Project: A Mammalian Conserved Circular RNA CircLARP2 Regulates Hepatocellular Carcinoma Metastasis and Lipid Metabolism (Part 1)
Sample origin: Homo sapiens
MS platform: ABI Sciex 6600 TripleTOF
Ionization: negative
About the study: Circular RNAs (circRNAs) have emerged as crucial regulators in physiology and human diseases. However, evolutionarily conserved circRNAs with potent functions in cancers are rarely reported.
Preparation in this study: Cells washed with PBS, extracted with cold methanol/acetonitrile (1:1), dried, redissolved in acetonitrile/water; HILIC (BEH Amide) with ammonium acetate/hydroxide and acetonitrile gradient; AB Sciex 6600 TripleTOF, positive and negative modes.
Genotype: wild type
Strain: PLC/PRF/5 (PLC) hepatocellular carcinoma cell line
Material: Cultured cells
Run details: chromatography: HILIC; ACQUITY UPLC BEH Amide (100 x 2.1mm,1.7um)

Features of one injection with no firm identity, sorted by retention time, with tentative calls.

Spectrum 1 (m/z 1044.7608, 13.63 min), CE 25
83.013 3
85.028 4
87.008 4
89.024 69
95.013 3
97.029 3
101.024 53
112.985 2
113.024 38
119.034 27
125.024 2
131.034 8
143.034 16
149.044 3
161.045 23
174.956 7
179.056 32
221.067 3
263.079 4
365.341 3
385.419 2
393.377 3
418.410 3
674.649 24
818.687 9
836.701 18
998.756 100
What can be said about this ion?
The ion is C57H106NO15-.

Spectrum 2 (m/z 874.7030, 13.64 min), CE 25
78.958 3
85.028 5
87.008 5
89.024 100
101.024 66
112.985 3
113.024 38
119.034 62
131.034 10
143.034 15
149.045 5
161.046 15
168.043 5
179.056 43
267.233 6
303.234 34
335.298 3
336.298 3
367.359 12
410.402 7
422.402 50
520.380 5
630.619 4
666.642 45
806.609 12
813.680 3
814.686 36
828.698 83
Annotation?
The ion is C49H96NO11-.

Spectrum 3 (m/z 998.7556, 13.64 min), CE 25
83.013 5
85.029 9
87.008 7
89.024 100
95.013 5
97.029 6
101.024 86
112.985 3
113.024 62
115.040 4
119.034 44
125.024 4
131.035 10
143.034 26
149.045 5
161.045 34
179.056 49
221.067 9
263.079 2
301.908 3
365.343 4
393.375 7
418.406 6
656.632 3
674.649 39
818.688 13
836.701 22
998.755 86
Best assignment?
The ion is C56H104NO13-.

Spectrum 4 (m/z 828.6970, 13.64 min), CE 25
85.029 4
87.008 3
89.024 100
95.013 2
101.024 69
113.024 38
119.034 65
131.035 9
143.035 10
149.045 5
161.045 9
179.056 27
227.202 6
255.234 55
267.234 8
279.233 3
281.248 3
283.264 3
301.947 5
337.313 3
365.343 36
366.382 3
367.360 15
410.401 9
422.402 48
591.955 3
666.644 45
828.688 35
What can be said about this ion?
The ion is C48H94NO9-.

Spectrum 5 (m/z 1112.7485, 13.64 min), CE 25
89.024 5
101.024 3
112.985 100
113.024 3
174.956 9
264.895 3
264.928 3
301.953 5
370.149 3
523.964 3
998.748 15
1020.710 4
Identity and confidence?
Likely the lipid Hex2Cer 44:2;O2 (C56H105NO13, [M+CF3COO]-). This ion alone may not settle the call.
Fragment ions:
112.985 C2F3O2-

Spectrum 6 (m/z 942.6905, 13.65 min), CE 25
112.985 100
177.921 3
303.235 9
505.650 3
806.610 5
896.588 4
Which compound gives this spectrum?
Tentative composition C50H95F3NO11-. This ion alone may not settle the call.

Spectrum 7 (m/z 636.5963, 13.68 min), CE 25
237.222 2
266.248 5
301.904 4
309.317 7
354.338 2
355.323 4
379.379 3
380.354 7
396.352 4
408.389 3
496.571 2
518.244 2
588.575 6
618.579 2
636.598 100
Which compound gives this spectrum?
A weak lead: Cer 40:1;O3, C40H79NO4, [M-H]-.

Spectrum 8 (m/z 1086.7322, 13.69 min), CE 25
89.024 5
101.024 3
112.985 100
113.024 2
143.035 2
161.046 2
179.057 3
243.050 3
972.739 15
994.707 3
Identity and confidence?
The ion is C56H105NNaO17-. This ion alone may not settle the call.

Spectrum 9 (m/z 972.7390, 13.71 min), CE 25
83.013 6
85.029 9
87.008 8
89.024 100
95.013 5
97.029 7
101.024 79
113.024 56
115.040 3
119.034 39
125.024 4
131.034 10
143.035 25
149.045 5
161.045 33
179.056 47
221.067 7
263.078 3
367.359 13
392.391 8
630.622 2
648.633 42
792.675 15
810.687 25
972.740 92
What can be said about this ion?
The ion is C54H102NO13-. Likely class: Sphingolipids.
Fragment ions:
972.740 precursor
810.687 C48H92NO8-
792.675 C48H90NO7-
648.633 C42H82NO3-
392.391 C26H50NO-
367.359 C24H47O2-
221.067 C8H13O7-
179.056 C6H11O6-
161.045 C6H9O5-
149.045 C5H9O5-
143.035 C6H7O4-
131.034 C5H7O4-
119.034 C4H7O4-

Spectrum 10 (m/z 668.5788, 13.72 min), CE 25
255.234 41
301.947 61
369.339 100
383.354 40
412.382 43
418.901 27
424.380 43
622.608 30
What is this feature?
A weak lead: Cer 41:2;O2, C41H79NO3, [M+Cl]-. This ion alone may not settle the call.
Fragment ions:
424.380 C26H50NO3-
412.382 C25H50NO3-
383.354 C24H47O3-
369.339 C23H45O3-
255.234 C16H31O2-

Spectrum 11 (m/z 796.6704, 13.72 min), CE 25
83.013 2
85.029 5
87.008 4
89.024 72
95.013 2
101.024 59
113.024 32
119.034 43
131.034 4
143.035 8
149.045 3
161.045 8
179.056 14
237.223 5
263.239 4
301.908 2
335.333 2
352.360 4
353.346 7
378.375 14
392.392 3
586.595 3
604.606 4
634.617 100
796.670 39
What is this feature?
Likely the lipid HexCer 41:1;O2 (C47H91NO8, [M-H]-). This ion alone may not settle the call.
Fragment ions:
796.670 precursor
634.617 C41H80NO3-
604.606 C40H78NO2-
378.375 C25H48NO-
352.360 C23H46NO-
237.223 C16H29O-
179.056 C6H11O6-
143.035 C6H7O4-
119.034 C4H7O4-
85.029 C4H5O2-

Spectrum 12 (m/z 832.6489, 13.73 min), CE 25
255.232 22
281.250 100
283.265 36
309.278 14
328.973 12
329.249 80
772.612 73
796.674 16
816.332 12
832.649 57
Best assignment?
Tentative composition C47H91ClNO8-. This ion alone may not settle the call.

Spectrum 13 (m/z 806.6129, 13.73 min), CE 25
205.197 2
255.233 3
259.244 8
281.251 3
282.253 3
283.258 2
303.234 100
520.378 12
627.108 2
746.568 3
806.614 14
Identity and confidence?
Likely formula C47H86NO7P ([M-H]-, ion C47H85NO7P-). Likely class: Glycerophospholipids.
Fragment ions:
806.614 precursor
520.378 C27H55NO6P-
303.234 C20H31O2-
259.244 C19H31-

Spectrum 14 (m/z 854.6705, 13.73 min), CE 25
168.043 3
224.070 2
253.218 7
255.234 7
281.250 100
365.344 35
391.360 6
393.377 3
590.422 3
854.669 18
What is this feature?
Likely formula C49H94NO8P ([M-H]-, ion C49H93NO8P-). Likely class: Glycerophospholipids.
Fragment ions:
854.669 precursor
391.360 C26H47O2-
365.344 C24H45O2-
281.250 C18H33O2-
255.234 C16H31O2-
253.218 C16H29O2-
Possible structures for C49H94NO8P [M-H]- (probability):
CCCCCCCCC=CCCCCCCCCCCCCCC(=O)OCC(COP(=O)(O)OCCN(C)C)OC(=O)CCCCCCCC=CCCCCCCCC (0.08)
CCCCCCC=CCCCCCCCCCC(=O)OCC(COP(=O)(O)OCCN(C)C)OC(=O)CCCCCCCCCCCCCC=CCCCCCCCC (0.07)
something else (0.85)

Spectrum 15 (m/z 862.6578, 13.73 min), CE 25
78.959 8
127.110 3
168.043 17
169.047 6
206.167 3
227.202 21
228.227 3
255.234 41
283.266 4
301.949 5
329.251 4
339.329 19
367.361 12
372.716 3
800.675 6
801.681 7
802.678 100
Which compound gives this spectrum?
Tentative composition C47H93NO10P-.

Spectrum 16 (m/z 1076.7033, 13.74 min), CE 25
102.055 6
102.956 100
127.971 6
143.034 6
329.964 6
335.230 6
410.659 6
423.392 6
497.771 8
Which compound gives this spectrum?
Tentative composition C55H104ClNNaO15-. This ion alone may not settle the call.
Fragment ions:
143.034 C4H8NaO4-
102.956 CHClNaO2-

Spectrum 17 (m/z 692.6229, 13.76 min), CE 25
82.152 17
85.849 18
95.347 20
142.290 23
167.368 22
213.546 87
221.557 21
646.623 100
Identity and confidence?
The ion is C43H82NO5-. A better scan would help confirm this. Much of the strong signal is not assigned to this ion.

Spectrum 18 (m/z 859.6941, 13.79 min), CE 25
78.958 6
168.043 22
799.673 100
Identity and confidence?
Likely formula C47H95N2O6P ([M+HCOO]-, ion C48H96N2O8P-).
Fragment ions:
799.673 C46H92N2O6P- (loss of C2H4O2)
168.043 C4H11NO4P-

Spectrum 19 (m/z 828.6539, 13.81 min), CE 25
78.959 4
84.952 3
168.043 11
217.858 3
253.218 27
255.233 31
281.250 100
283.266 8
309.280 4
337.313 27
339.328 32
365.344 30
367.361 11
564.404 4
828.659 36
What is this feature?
Likely formula C47H92NO8P ([M-H]-, ion C47H91NO8P-). Likely class: Glycerophospholipids.
Fragment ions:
828.659 precursor
365.344 C24H45O2-
339.328 C22H43O2-
337.313 C22H41O2-
309.280 C20H37O2-
283.266 C18H35O2-
281.250 C18H33O2-
255.233 C16H31O2-
253.218 C16H29O2-
168.043 C4H11NO4P-
78.959 O3P-
Possible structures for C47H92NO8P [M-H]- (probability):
CCCCCCCCC=CCCCCCCCCCCCCCC(=O)OC(COC(=O)CCCCCCCCCCCCCCC)COP(=O)(O)OCCN(C)C (0.07)
CCCCCCCCC=CCCCCCCCCCCCCCC(=O)OCC(COP(=O)(O)OCCN(C)C)OC(=O)CCCCCCCCCCCCCCC (0.04)
CCCCCCCCC=CCCCCCCCC(=O)OC(COC(=O)CCCCCCCCCCCCCCCCCCCCC)COP(=O)(O)OCCN(C)C (0.03)
something else (0.86)
